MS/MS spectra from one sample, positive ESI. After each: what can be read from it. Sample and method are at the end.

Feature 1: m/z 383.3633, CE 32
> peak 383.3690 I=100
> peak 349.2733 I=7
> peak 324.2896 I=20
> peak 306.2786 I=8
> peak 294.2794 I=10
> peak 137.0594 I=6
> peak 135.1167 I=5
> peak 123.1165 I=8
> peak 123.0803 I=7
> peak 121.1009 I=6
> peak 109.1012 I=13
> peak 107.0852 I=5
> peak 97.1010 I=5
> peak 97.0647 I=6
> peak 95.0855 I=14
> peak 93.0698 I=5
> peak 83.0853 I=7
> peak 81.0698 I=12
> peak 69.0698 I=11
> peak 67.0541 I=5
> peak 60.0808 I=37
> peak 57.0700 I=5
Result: Candidate ion formulas, none certain: C23H47N2O2+, score 0.62. The first would be C23H46N2O2 as [M+H]+. Under C23H47N2O2+: fragment formulas: 324.2896 C20H38NO2+, 306.2786 C20H36NO+, 294.2794 C19H36NO+, 137.0594 C8H9O2+, 135.1167 C10H15+, 109.1012 C8H13+, 107.0852 C8H11+, 97.1010 C7H13+, 97.0647 C6H9O+, 95.0855 C7H11+, 93.0698 C7H9+, 83.0853 C6H11+, 81.0698 C6H9+, 69.0698 C5H9+, 67.0541 C5H7+, 60.0808 C3H10N+, 57.0700 C4H9+. Neutral losses: C3H9N to 324.2896. The spectrum may be mixed. It comes off at 4.8 min.

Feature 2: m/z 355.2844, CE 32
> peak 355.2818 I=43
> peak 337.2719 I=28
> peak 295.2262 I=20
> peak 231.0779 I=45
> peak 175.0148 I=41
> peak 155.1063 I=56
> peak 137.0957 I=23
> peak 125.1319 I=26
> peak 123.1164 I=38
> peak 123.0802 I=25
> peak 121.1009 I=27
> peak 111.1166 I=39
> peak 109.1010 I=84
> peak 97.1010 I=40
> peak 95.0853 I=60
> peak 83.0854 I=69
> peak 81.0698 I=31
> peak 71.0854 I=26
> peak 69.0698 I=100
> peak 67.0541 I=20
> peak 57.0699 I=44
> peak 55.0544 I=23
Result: Likely formula C21H38O4 ([M+H]+, ion C21H39O4+). The spectrum may be mixed. It comes off at 4.8 min.
Peaks: 355.2818: precursor | 337.2719: C21H37O3+ (H2O lost) | 295.2262: C18H31O3+ (C3H8O lost) | 155.1063: C9H15O2+ | 137.0957: C9H13O+ | 125.1319: C9H17+ | 111.1166: C8H15+ | 109.1010: C8H13+ | 97.1010: C7H13+ | 95.0853: C7H11+ | 83.0854: C6H11+ | 81.0698: C6H9+ | 71.0854: C5H11+ | 69.0698: C5H9+ | 67.0541: C5H7+ | 57.0699: C4H9+ | 55.0544: C4H7+

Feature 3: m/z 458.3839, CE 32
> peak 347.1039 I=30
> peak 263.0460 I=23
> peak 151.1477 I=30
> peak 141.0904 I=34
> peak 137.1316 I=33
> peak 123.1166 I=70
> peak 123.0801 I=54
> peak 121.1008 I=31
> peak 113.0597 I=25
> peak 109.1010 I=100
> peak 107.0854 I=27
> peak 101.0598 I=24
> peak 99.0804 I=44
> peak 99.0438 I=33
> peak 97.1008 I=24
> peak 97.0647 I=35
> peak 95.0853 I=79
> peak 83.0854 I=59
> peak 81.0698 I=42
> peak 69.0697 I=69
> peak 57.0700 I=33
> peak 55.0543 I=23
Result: Likely formula C26H48O5 ([M+NH4]+, ion C26H52NO5+). The spectrum may be mixed. It comes off at 4.8 min.
Peaks: 151.1477: C11H19+ | 141.0904: C8H13O2+ | 137.1316: C10H17+ | 113.0597: C6H9O2+ | 109.1010: C8H13+ | 107.0854: C8H11+ | 101.0598: C5H9O2+ | 99.0804: C6H11O+ | 99.0438: C5H7O2+ | 97.1008: C7H13+ | 97.0647: C6H9O+ | 95.0853: C7H11+ | 83.0854: C6H11+ | 81.0698: C6H9+ | 69.0697: C5H9+ | 57.0700: C4H9+ | 55.0543: C4H7+

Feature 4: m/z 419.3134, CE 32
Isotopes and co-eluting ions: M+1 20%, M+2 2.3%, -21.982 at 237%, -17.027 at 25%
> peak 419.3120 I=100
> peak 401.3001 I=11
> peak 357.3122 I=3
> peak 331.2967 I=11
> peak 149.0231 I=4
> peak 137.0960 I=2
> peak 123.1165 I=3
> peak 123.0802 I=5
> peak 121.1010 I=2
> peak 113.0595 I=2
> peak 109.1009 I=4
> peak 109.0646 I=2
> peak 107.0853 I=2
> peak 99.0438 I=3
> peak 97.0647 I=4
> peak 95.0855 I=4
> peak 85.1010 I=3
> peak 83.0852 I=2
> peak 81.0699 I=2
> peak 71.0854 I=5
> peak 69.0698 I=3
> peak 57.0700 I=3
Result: Likely formula C24H44O4 ([M+Na]+, ion C24H44NaO4+). It comes off at 4.8 min.
Structure candidates for C24H44O4 [M+Na]+, most likely first: CCCCCCCCCCCCCCCCC1(C)CC2(C)OC(=O)CC2OO1 (0.10) | CCCCCCCCCCCCCCCC(O)CC1CC2CC(CC(=O)O2)O1 (0.04) | none of these (0.86)
Peaks: 419.3120: precursor | 401.3001: C24H42NaO3+ (H2O lost) | 357.3122: C23H42NaO+ (CH2O3 lost) | 137.0960: C9H13O+ | 113.0595: C6H9O2+ | 109.1009: C8H13+ | 109.0646: C7H9O+ | 107.0853: C8H11+ | 99.0438: C5H7O2+ | 97.0647: C6H9O+ | 95.0855: C7H11+ | 85.1010: C6H13+ | 83.0852: C6H11+ | 81.0699: C6H9+ | 71.0854: C5H11+ | 69.0698: C5H9+ | 57.0700: C4H9+

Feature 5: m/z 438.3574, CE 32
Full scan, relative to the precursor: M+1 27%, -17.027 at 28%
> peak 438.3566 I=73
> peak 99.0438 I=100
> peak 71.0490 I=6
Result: Tentatively CCCCCC=CCC=CCCCCCCCC(=O)OC(CC[N+](C)(C)C)CC(=O)O or a related isomer (C26H48NO4, [M]+). It comes off at 4.8 min.
Structure candidates for C26H48NO4 [M]+, most likely first: CCCCCC=CCC=CCCCCCCCC(=O)OC(CC[N+](C)(C)C)CC(=O)O (0.52) | none of these (0.48)
Peaks: 438.3566: precursor | 99.0438: C5H7O2+ | 71.0490: C4H7O+

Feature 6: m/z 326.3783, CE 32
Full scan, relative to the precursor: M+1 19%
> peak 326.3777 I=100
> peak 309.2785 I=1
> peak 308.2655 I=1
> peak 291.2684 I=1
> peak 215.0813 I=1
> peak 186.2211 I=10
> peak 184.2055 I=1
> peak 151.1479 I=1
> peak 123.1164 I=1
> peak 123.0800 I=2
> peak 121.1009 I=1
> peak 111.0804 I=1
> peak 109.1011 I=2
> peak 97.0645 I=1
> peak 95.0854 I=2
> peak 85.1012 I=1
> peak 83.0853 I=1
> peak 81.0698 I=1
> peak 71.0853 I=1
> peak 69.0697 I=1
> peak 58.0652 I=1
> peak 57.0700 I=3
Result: [M]+ of C22H48N; probably Didecyl-dimethylammonium, CCCCCCCCCC[N+](C)(C)CCCCCCCCCC or a near isomer. Likely class: Organonitrogen compounds. It comes off at 4.9 min.
Structure candidates for C22H48N [M]+, most likely first: Didecyl-dimethylammonium, CCCCCCCCCC[N+](C)(C)CCCCCCCCCC (0.82) | none of these (0.18)
Peaks: 326.3777: precursor | 186.2211: C12H28N+ | 184.2055: C12H26N+ | 85.1012: C6H13+ | 83.0853: C6H11+ | 71.0853: C5H11+ | 69.0697: C5H9+ | 58.0652: C3H8N+ | 57.0700: C4H9+

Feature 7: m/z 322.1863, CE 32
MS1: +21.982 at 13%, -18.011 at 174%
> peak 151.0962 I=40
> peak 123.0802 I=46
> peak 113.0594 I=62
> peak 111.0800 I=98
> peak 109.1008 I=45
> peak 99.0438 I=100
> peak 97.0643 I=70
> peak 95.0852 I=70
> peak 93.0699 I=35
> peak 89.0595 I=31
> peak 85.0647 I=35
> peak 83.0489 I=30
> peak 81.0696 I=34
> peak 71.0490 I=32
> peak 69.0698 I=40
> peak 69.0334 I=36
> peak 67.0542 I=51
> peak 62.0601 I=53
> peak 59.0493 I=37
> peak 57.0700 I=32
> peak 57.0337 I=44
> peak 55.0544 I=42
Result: Ion formula probably C14H28NO7+. It comes off at 4.9 min.
Peaks: 151.0962: C6H15O4+ | 113.0594: C6H9O2+ | 111.0800: C7H11O+ | 109.1008: C8H13+ | 99.0438: C5H7O2+ | 97.0643: C6H9O+ | 95.0852: C7H11+ | 93.0699: C7H9+ | 89.0595: C4H9O2+ | 85.0647: C5H9O+ | 83.0489: C5H7O+ | 81.0696: C6H9+ | 71.0490: C4H7O+ | 69.0698: C5H9+ | 69.0334: C4H5O+ | 67.0542: C5H7+ | 59.0493: C3H7O+ | 57.0700: C4H9+ | 57.0337: C3H5O+ | 55.0544: C4H7+

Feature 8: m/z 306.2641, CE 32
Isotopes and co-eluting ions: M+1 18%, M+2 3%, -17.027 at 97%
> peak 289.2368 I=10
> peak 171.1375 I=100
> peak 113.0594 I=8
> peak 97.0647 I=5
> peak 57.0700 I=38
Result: Likely formula C16H32O4 ([M+NH4]+, ion C16H36NO4+). Much of the strong signal is not assigned to this ion. It comes off at 4.9 min.

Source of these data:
Organism or sample type: Mus musculus
Acquired on: Thermo Q Exactive HF hybrid Orbitrap
Medium: standard chow diet
Material: liver
Title: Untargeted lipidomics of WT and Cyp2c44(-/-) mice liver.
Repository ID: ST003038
